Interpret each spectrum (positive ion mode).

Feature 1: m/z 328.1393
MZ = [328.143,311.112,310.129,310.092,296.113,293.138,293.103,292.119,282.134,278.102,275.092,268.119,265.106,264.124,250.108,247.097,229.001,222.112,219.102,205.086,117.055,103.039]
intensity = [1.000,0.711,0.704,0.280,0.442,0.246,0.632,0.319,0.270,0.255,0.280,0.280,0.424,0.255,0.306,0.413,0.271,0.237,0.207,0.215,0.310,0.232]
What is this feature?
Neutral losses: H2O to 310.129, CH4O to 296.113, H2O + NH3 to 293.103, 2 H2O to 292.119. By mass alone: 117.055 C5H9O3+, 103.039 C4H7O3+. No confident formula. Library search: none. Elutes at 3.5 min.

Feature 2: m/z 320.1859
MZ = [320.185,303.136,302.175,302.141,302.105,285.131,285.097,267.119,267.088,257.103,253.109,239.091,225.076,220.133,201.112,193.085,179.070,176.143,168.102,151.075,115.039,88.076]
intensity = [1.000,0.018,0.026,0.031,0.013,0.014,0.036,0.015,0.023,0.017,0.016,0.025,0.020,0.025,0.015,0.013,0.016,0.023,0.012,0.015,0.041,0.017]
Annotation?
Ion formula probably C18H26NO4+. Confidence 0.56. Elutes at 3.4 min.
Peak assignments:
320.185 precursor
302.175 C18H24NO3+ (H2O lost)
220.133 C13H18NO2+
201.112 C10H17O4+
193.085 C11H13O3+
179.070 C10H11O3+
176.143 C12H18N+
168.102 C9H14NO2+
151.075 C9H11O2+
115.039 C5H7O3+
88.076 C4H10NO+

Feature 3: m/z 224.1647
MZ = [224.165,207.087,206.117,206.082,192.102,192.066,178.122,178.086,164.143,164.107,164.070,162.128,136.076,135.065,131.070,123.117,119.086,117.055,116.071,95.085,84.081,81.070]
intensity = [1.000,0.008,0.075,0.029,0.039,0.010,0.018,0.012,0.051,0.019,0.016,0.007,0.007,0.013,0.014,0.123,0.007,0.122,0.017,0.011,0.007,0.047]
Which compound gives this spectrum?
Ion formula probably C13H22NO2+. Elutes at 3.5 min.

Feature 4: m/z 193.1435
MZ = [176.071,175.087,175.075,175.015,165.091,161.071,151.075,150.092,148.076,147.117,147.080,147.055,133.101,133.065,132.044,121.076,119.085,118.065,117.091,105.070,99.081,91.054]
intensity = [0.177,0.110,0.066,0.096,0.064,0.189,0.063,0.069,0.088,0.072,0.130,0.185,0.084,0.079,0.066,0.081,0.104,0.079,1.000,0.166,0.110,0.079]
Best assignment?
By mass alone: 121.076 C7H9N2+, 118.065 C8H8N+, 117.091 C6H13O2+. Candidate ion formulas, none certain: C9H21O4+ (score 0.24, explains 33%). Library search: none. Elutes at 3.4 min.

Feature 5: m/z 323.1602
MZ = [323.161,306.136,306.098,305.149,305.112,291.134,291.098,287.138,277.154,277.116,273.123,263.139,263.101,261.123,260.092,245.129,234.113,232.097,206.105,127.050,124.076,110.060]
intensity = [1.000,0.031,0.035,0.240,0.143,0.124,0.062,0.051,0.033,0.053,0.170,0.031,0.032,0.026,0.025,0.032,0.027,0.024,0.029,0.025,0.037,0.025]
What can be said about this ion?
Ion formula probably C16H23N2O5+. Confidence 0.81. Elutes at 3.3 min.
Peak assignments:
323.161 precursor
305.149 C16H21N2O4+ (H2O lost)
291.134 C15H19N2O4+ (CH4O lost)
273.123 C15H17N2O3+ (CH6O2 lost)
263.139 C14H19N2O3+ (C2H4O2 lost)
261.123 C14H17N2O3+ (C2H6O2 lost)
260.092 C14H14NO4+ (C2H9NO lost)
245.129 C14H17N2O2+ (C2H6O3 lost)
234.113 C13H16NO3+ (C3H7NO2 lost)
232.097 C13H14NO3+ (C3H9NO2 lost)
206.105 C11H14N2O2+•
127.050 C5H7N2O2+
124.076 C7H10NO+
110.060 C6H8NO+

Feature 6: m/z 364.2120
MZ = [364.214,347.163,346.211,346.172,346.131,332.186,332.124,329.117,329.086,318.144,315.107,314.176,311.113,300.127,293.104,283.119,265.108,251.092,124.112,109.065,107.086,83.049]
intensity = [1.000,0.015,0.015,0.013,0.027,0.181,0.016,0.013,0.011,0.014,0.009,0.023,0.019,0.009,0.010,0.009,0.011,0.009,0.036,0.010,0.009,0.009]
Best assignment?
C20H30NO5+; most likely C20H29NO5 as [M+H]+. No structure assigned. Confidence 0.83. Elutes at 3.3 min.
Peak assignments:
364.214 precursor
332.186 C19H26NO4+ (CH4O lost)
314.176 C19H24NO3+ (CH6O2 lost)
265.108 C14H17O5+ (C6H13N lost)
251.092 C13H15O5+
124.112 C8H14N+
109.065 C7H9O+
107.086 C8H11+
83.049 C5H7O+

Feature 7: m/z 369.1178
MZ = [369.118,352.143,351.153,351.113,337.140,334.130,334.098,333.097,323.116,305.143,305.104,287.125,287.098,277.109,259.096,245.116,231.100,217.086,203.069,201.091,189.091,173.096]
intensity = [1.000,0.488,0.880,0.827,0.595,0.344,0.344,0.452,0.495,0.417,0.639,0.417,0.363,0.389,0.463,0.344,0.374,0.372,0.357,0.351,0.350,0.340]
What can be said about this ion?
Ion formula C17H21O9+; adduct and structure open. This ion alone may not settle the call. Elutes at 3.5 min.

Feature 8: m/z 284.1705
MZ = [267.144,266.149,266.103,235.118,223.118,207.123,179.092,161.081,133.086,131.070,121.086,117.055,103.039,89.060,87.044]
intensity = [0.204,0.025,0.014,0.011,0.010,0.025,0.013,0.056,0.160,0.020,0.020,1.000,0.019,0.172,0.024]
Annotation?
Tentatively COC(=O)COCCOCCOCCOCCO (C11H22O7, [M+NH4]+). Confidence 0.69. Elutes at 3.4 min.
Possible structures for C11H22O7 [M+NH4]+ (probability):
COC(=O)COCCOCCOCCOCCO: 69%
not listed: 31%
Peak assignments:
267.144 C11H23O7+ (NH3 lost)
133.086 C6H13O3+
117.055 C5H9O3+
89.060 C4H9O2+

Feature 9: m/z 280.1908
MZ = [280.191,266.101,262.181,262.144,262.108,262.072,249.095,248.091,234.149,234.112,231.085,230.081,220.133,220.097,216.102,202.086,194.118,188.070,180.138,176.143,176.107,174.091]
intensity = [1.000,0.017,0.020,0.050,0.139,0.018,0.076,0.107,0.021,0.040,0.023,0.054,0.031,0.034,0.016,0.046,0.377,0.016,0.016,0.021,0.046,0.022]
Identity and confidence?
Ion formula probably C16H26NO3+. Elutes at 3.4 min.

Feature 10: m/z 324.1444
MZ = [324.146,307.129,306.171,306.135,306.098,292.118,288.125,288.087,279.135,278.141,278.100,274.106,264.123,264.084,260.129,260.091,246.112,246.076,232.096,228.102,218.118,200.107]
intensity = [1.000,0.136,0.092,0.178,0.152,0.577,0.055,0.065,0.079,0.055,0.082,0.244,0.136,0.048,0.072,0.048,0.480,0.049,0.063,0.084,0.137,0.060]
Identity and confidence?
C16H22NO6+; most likely C16H21NO6 as [M+H]+. No structure assigned. Confidence 0.80. Elutes at 3.2 min.
Peak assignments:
324.146 precursor
292.118 C15H18NO5+ (CH4O lost)
264.123 C14H18NO4+ (C2H4O2 lost)
260.129 C15H18NO3+ (CH2O2 + H2O lost)
260.091 C14H14NO4+ (C2H8O2 lost)
246.112 C14H16NO3+ (C2H6O3 lost)
246.076 C13H12NO4+ (C3H10O2 lost)
228.102 C14H14NO2+ (C2H8O4 lost)
218.118 C13H16NO2+
200.107 C13H14NO+

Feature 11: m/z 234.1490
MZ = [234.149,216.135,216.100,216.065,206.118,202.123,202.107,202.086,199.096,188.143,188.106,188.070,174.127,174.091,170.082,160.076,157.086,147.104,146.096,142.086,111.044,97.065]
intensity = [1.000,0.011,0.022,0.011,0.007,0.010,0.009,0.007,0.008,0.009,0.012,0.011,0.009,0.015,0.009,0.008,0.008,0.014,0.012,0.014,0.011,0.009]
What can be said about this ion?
Ion formula C14H20NO2+; adduct and structure open. Confidence 0.99. Elutes at 3.2 min.
Peak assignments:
234.149 precursor
206.118 C12H16NO2+ (C2H4 lost)
202.123 C13H16NO+ (CH4O lost)
188.143 C13H18N+ (CH2O2 lost)
188.106 C12H14NO+ (C2H6O lost)
174.127 C12H16N+ (C2H4O2 lost)
174.091 C11H12NO+ (C3H8O lost)
160.076 C10H10NO+ (C4H10O lost)
147.104 C10H13N+•
146.096 C10H12N+ (C4H8O2 lost)
142.086 C7H12NO2+ (C7H8 lost)
111.044 C6H7O2+
97.065 C6H9O+

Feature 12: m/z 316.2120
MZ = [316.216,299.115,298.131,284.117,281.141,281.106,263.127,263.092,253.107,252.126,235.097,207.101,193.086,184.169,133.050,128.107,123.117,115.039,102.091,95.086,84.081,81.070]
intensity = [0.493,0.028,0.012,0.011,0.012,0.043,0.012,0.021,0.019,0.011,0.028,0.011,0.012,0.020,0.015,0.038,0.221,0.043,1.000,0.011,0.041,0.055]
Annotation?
C16H30NO5+; most likely C16H29NO5 as [M+H]+. No structure assigned. Confidence 0.89. Elutes at 3.4 min.
Possible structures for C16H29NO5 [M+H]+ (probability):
COC(=O)CCC(=O)OCCN1C(C)(C)CC(O)CC1(C)C: 11%
CC1(C)CC(OC(=O)CCCC(=O)O)CC(C)(C)N1CCO (in silico): 3%
COC(=O)CCC(=O)OC1CC(C)(C)N(CCO)C(C)(C)C1 (in silico): 3%
not listed: 83%
Peak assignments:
123.117 C9H15+
115.039 C5H7O3+
102.091 C5H12NO+
84.081 C5H10N+
81.070 C6H9+

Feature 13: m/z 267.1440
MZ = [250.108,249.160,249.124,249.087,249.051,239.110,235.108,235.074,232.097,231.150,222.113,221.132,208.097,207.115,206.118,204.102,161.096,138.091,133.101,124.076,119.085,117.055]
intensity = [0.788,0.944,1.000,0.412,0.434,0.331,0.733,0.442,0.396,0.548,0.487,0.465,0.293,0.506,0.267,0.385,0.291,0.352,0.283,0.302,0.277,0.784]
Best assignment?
By mass alone: 138.091 C8H12NO+, 124.076 C7H10NO+, 117.055 C5H9O3+. No confident formula. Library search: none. Elutes at 3.4 min.

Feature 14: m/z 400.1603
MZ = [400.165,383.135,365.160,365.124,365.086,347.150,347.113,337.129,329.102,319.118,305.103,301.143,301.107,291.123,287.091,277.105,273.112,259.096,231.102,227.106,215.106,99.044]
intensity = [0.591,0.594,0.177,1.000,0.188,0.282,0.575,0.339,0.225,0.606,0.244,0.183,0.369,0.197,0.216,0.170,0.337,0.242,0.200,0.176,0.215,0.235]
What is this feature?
Neutral losses: H2O + NH3 to 365.124. By mass alone: 99.044 C5H7O2+. No confident formula. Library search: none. Elutes at 3.5 min.

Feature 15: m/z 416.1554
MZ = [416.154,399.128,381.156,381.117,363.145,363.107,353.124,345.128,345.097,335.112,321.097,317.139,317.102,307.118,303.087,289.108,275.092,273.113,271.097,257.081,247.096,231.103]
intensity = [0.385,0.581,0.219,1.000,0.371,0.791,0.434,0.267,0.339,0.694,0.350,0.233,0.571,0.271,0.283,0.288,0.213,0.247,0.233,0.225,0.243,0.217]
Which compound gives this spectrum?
C18H26NO10+; most likely C18H22O10 as [M+NH4]+. No structure assigned. Confidence 0.97. Elutes at 3.2 min.
Peak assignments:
416.154 precursor
399.128 C18H23O10+ (NH3 lost)
363.107 C18H19O8+ (2 H2O + NH3 lost)
353.124 C17H21O8+ (CH5NO2 lost)
345.097 C18H17O7+ (H9NO3 lost)
335.112 C17H19O7+ (CH7NO3 lost)
321.097 C16H17O7+ (C2H9NO3 lost)
317.102 C17H17O6+ (CH9NO4 lost)
307.118 C16H19O6+
303.087 C16H15O6+
289.108 C16H17O5+
275.092 C15H15O5+
273.113 C16H17O4+
271.097 C16H15O4+
257.081 C15H13O4+
247.096 C14H15O4+

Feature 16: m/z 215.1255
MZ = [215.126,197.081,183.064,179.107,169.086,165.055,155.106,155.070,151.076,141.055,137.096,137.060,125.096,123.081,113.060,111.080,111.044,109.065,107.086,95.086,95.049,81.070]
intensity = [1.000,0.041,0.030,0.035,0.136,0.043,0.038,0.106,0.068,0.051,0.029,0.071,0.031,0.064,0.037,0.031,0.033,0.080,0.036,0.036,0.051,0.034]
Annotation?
Ion formula C9H20NaO4+; adduct and structure open. This ion alone may not settle the call. Elutes at 3.5 min.

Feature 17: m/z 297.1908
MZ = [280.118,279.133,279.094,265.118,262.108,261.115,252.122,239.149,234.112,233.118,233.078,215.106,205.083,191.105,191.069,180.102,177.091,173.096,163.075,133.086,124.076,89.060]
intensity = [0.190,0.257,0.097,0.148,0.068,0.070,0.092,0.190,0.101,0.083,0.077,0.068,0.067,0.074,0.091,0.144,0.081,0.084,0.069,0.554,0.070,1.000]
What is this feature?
By mass alone: 133.086 C6H13O3+, 124.076 C7H10NO+, 89.060 C4H9O2+. Often a marker: 133.086 (polyethylene glycol unit), 89.060 (polyethylene glycol unit); isomers are possible. Candidate ion formulas, none certain: C13H29O7+ (score 0.11, explains 32%). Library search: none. Elutes at 3.4 min.

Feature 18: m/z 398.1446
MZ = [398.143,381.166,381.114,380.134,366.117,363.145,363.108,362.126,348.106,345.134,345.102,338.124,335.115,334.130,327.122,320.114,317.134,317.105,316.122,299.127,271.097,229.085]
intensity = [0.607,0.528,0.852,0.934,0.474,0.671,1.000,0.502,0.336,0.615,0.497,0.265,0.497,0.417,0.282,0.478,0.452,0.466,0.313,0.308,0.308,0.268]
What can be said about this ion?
Ion formula probably C18H24NO9+. Elutes at 3.5 min.

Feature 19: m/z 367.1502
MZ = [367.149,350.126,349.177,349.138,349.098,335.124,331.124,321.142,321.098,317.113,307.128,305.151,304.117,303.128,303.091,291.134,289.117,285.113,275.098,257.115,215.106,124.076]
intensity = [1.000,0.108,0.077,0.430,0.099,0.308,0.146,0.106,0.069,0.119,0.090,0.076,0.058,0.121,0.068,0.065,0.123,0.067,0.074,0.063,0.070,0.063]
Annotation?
Ion formula C17H23N2O7+; adduct and structure open. Elutes at 3.2 min.

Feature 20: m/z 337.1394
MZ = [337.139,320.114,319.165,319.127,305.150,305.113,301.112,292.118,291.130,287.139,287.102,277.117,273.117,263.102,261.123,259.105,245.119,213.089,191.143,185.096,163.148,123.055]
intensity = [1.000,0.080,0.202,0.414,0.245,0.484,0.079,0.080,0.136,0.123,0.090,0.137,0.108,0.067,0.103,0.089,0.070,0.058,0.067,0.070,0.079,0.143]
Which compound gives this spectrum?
Ion formula probably C16H21N2O6+. Elutes at 3.5 min.

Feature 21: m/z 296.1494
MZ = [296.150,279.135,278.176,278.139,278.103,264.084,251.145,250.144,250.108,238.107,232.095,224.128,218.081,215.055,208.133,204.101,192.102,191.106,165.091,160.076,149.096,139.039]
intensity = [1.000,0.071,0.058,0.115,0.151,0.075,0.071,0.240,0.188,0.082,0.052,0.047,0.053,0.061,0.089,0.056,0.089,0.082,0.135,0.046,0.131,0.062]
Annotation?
C15H22NO5+; most likely C15H21NO5 as [M+H]+. No structure assigned. Confidence 0.89. Elutes at 3.3 min.
Peak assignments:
296.150 precursor
278.139 C15H20NO4+ (H2O lost)
250.144 C14H20NO3+ (CH2O2 lost)
250.108 C13H16NO4+ (C2H6O lost)
238.107 C12H16NO4+ (C3H6O lost)
224.128 C12H18NO3+ (C3H4O2 lost)
218.081 C12H12NO3+ (C3H10O2 lost)
208.133 C12H18NO2+ (C3H4O3 lost)
204.101 C12H14NO2+ (C3H8O3 lost)
192.102 C11H14NO2+
191.106 C12H15O2+
165.091 C10H13O2+
160.076 C10H10NO+
149.096 C10H13O+
139.039 C7H7O3+

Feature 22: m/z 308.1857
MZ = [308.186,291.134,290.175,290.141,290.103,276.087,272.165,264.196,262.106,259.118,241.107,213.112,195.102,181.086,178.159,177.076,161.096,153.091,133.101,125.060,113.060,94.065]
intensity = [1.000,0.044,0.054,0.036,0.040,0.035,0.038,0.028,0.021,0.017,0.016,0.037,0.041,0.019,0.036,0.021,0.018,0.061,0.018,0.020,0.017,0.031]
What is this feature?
Ion formula probably C17H26NO4+. Confidence 0.74. Elutes at 3.3 min.
Peak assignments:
308.186 precursor
290.175 C17H24NO3+ (H2O lost)
272.165 C17H22NO2+ (2 H2O lost)
264.196 C16H26NO2+ (CO2 lost)
213.112 C11H17O4+ (C6H9N lost)
195.102 C11H15O3+
181.086 C10H13O3+
178.159 C12H20N+
161.096 C11H13O+
153.091 C9H13O2+
133.101 C10H13+
125.060 C7H9O2+
113.060 C6H9O2+
94.065 C6H8N+

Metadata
Source given for the study: environmental samples
Mass spectrometer: Q Exactive
Material: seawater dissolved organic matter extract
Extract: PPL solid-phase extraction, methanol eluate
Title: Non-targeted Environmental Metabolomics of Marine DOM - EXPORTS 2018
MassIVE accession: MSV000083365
